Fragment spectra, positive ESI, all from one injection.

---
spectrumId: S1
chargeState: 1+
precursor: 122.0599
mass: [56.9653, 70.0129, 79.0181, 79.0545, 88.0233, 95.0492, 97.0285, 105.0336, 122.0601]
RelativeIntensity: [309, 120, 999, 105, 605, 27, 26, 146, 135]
Composition C7H8NO+; not identified further. Class: Benzene and substituted derivatives. A better scan would help confirm this. It comes off at 1.8 min.

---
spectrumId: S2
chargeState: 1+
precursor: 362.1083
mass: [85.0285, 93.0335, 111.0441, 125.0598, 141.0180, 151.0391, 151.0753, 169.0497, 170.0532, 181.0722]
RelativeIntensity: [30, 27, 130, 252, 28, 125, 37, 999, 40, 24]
Tentatively Vanillic acid 4-O-glucuronide, COc1cc(C(=O)O)ccc1OC1OC(C(=O)O)C(O)C(O)C1O or a related isomer (C14H16O10, [M+NH4]+). It comes off at 1.0 min.
Chance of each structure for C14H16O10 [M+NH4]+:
- 0.09 Vanillic acid 4-O-glucuronide, COc1cc(C(=O)O)ccc1OC1OC(C(=O)O)C(O)C(O)C1O
- 0.08 Vanillic acid glucuronide, COc1cc(C(=O)OC2OC(C(=O)O)C(O)C(O)C2O)ccc1O
- 0.03 Isovanillic acid glucuronide, COc1ccc(C(=O)OC2OC(C(=O)O)C(O)C(O)C2O)cc1O
- 0.80 none of these

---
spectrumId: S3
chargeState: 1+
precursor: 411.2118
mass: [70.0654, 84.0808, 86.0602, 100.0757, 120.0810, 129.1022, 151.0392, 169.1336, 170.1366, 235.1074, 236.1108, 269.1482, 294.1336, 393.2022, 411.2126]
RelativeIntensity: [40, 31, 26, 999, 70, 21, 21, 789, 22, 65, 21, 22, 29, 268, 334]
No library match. Tentative formulas, best first: C20H31N2O7+ 0.74. If right, neutral C20H30N2O7, [M+H]+. If C20H31N2O7+: main product ions: 169.1336 C9H17N2O+, 100.0757 C5H10NO+. Losses from the precursor: H2O to 393.2022. It comes off at 1.3 min.

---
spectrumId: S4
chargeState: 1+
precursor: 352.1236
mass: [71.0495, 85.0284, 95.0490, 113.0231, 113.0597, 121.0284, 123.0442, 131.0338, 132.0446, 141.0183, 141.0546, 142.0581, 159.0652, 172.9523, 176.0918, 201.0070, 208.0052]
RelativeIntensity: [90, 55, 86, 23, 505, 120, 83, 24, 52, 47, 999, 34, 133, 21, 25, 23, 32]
Best ion formula, uncertain: C13H22NO10+. It comes off at 1.0 min.

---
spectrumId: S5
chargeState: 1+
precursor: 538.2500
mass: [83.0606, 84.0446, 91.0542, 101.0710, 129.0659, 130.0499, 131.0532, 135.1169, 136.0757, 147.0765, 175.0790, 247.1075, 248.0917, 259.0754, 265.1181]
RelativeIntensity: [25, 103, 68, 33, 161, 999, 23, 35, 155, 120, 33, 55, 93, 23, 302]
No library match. No formula scored well. Fragments with one fitting formula: 147.0765 C5H11N2O3+, 130.0499 C5H8NO3+, 129.0659 C5H9N2O2+, 91.0542 C7H7+, 84.0446 C4H6NO+. It comes off at 1.8 min.

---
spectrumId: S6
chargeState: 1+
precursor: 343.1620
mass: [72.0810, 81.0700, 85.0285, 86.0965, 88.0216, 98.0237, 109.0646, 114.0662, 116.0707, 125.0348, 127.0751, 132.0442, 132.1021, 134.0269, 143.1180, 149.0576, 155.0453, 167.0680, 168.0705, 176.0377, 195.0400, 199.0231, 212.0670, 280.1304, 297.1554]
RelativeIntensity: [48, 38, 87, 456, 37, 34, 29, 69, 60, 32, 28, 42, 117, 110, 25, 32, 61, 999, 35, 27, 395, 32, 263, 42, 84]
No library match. Tentative formulas, best first: C14H23N4O6+ 0.42. Fragments with one fitting formula: 116.0707 C5H10NO2+, 86.0965 C5H12N+, 85.0285 C4H5O2+. It comes off at 1.3 min.

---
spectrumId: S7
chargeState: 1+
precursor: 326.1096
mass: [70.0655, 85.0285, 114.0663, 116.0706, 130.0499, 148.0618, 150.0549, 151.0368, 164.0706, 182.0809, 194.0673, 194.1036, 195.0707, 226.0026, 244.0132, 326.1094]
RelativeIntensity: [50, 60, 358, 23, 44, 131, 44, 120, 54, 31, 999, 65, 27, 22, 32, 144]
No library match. No formula scored well. Losses from the precursor: C5H8O4 to 194.0673. Fragments with one fitting formula: 85.0285 C4H5O2+, 70.0655 C4H8N+. It comes off at 0.6 min.

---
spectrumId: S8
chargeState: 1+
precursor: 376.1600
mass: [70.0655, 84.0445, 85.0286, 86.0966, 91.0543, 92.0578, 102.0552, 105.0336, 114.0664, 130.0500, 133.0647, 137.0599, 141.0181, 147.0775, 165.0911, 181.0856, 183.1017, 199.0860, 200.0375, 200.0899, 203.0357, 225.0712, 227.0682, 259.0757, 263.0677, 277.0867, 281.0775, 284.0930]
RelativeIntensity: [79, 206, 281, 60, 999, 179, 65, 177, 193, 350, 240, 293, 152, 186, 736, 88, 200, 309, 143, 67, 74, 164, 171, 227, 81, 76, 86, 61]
Best ion formula, uncertain: C16H26NO9+. It comes off at 1.7 min.

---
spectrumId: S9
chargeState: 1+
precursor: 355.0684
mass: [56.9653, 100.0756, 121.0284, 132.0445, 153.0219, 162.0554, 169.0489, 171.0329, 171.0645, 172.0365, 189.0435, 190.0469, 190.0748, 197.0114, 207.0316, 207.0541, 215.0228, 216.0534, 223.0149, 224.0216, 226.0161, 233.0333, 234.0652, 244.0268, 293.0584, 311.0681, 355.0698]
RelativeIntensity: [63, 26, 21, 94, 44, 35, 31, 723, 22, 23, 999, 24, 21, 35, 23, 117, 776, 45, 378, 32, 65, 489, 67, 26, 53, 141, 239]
Likely metal adduct ion. It comes off at 1.1 min.

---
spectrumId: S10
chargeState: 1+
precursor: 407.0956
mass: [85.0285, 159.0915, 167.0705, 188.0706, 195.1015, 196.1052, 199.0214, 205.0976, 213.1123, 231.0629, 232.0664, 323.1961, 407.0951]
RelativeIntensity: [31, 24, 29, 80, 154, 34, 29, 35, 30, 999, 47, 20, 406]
Fragment formulas: 231.0629 C11H12NaO4+, 195.1015 C11H15O3+. Best ion formula, uncertain: C17H20NaO10+. It comes off at 1.8 min.

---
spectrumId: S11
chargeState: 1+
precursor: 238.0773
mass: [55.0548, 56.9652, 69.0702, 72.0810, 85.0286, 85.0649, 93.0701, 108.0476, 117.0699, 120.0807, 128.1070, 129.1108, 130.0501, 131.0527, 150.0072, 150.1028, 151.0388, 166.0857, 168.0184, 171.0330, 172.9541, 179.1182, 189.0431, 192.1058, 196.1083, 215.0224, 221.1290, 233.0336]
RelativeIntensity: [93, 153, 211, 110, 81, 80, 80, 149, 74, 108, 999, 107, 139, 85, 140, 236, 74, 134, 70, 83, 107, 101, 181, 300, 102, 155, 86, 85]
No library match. No formula scored well. It comes off at 1.2 min.

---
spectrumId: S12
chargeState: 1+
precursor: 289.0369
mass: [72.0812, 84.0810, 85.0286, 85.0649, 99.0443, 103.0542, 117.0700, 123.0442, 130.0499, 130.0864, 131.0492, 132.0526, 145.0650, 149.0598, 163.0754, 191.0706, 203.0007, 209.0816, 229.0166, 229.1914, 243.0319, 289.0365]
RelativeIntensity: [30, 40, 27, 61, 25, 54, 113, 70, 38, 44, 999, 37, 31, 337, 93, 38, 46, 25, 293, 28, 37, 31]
Ion C11H13O7S+, likely [M+H]+ of C11H12O7S; structure open. It comes off at 1.3 min.
Chance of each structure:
- 0.05 O=C1CCC(Cc2ccc(O)c(OS(=O)(=O)O)c2)O1 as [M+H]+
- 0.03 O=C1CCC(Cc2ccc(OS(=O)(=O)O)c(O)c2)O1 as [M+H]+
- 0.03 4-hydroxy-5-(4-hydroxy-3-sulfooxyphenyl)pentanoic acid, O=C(O)CCC(O)Cc1ccc(O)c(OS(=O)(=O)O)c1 as [M+H-H2O]+
- 0.89 none of these

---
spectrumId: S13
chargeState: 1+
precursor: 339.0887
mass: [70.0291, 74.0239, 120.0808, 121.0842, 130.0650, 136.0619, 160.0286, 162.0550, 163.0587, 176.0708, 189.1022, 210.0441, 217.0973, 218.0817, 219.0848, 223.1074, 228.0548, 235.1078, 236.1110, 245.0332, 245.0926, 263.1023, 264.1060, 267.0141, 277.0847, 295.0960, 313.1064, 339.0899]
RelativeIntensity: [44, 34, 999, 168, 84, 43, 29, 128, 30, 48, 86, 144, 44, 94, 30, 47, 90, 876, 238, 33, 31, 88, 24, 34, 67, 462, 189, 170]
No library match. No formula scored well. Fragments with one fitting formula: 130.0650 C9H8N+, 120.0808 C8H10N+. It comes off at 1.1 min.

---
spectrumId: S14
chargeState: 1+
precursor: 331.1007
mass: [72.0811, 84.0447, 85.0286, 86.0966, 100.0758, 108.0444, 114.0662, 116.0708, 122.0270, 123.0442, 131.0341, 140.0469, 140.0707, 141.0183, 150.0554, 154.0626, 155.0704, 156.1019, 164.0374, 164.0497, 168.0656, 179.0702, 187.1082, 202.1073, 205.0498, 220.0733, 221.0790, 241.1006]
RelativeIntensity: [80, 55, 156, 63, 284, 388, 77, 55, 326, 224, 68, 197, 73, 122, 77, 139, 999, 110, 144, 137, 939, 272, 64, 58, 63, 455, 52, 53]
Best ion formula, uncertain: C12H20NaO9+. This spectrum alone may not be enough to confirm it. Much of the strong signal is not assigned to this ion. It comes off at 1.3 min.

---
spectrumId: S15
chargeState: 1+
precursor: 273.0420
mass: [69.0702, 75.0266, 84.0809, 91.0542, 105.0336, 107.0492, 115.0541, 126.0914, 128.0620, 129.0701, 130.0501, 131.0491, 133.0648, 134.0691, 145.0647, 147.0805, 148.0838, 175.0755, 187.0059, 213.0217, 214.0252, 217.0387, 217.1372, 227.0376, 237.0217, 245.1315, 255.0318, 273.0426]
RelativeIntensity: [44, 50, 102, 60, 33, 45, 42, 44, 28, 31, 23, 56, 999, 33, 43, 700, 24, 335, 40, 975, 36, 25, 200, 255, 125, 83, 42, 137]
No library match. No formula scored well. Losses from the precursor: 2 H2O to 237.0217, CH2O2 to 227.0376, C2H4O2 to 213.0217. Fragments with one fitting formula: 91.0542 C7H7+. It comes off at 1.7 min.

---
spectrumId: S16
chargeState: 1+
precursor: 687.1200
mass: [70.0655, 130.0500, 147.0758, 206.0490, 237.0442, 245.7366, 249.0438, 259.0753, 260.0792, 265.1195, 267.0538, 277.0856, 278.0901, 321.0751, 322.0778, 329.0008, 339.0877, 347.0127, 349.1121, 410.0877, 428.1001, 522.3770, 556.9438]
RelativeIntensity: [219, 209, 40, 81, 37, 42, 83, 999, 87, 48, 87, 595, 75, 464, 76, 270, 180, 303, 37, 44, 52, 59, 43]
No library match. No formula scored well. Fragments with one fitting formula: 130.0500 C5H8NO3+, 70.0655 C4H8N+. It comes off at 1.7 min.

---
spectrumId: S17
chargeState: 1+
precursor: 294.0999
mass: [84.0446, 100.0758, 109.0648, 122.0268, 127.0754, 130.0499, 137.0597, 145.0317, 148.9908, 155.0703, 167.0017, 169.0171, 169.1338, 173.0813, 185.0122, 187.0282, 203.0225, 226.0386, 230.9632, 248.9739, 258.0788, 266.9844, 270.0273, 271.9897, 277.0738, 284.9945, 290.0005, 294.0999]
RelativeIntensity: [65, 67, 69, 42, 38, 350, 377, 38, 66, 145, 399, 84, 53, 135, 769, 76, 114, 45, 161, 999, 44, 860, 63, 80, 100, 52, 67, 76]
Best ion formula, uncertain: C11H20NO6S+. A better scan would help confirm this. It comes off at 0.9 min.

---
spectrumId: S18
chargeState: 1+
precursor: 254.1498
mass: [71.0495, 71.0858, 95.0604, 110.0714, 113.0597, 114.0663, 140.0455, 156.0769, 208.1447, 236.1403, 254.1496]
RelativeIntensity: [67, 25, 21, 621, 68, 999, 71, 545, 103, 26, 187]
Likely 2-(hexanoylamino)-3-(1H-imidazol-5-yl)propanoic acid, CCCCCC(=O)NC(Cc1cnc[nH]1)C(=O)O or a close isomer (C12H19N3O3, [M+H]+). Class: Carboxylic acids and derivatives. It comes off at 1.4 min.
Chance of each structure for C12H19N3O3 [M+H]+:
- 0.47 2-(hexanoylamino)-3-(1H-imidazol-5-yl)propanoic acid, CCCCCC(=O)NC(Cc1cnc[nH]1)C(=O)O
- 0.05 His-C6:0, CCCCCC(=O)NC(Cc1ncc[nH]1)C(=O)O
- 0.48 none of these

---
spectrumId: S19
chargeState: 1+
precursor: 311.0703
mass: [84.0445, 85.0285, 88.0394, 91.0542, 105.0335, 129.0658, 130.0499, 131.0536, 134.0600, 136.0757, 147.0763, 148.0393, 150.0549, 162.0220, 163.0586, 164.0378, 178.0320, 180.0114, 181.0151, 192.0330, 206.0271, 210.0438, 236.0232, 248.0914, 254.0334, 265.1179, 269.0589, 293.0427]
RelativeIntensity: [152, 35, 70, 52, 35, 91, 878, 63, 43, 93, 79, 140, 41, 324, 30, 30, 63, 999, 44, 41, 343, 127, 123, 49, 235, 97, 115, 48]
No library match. No formula scored well. Losses from the precursor: C2H2O to 269.0589. Fragments with one fitting formula: 147.0763 C5H11N2O3+, 130.0499 C5H8NO3+, 129.0658 C5H9N2O2+, 91.0542 C7H7+, 88.0394 C3H6NO2+, 84.0445 C4H6NO+. It comes off at 1.7 min.

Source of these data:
Organism or sample type: Homo sapiens
MS platform: Q Exactive
Preparation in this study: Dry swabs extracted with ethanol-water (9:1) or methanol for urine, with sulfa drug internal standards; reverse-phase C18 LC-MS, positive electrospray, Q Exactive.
Method: C18 positive ESI, Q Exactive
Extract: methanol
Clinical group: healthy
Material: urine
Project: Amerindians UrbanizationGradient
Repository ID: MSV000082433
